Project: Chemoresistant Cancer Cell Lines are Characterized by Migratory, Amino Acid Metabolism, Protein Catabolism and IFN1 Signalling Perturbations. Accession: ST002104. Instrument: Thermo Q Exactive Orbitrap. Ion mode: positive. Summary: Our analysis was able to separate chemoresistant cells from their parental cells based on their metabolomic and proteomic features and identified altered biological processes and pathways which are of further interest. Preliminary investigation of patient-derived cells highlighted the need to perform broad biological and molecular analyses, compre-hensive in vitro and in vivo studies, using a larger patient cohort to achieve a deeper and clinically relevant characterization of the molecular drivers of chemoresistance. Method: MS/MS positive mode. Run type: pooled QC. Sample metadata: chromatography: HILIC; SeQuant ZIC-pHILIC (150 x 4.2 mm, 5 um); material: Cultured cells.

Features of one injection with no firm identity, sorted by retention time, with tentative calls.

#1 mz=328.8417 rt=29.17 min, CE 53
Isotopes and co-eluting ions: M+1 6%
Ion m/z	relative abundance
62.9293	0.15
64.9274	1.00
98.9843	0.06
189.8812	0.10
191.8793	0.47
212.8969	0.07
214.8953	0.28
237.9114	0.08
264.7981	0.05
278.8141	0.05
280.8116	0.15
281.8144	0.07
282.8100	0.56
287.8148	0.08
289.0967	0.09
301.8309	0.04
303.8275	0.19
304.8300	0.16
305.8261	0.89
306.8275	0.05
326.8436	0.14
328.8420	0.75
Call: Reads as inorganic or metal-containing ion. Estimated probability 0.80.

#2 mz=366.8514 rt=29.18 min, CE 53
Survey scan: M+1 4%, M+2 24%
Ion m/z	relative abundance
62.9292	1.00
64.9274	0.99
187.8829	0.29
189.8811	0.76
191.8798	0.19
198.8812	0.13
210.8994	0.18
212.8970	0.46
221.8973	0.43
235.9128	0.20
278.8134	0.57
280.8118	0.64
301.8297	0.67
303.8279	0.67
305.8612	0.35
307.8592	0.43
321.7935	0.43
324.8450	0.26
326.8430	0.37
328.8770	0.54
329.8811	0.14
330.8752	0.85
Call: Reads as inorganic or metal-containing ion. Estimated probability 0.80.

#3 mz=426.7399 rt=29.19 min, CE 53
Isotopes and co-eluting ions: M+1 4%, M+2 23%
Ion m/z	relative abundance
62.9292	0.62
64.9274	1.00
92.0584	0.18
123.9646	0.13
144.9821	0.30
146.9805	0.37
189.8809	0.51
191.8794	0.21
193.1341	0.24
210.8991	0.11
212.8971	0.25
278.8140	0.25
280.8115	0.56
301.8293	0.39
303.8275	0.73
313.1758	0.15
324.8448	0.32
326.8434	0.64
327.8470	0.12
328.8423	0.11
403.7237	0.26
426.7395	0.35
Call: Reads as inorganic or metal-containing ion. Estimated probability 0.80.
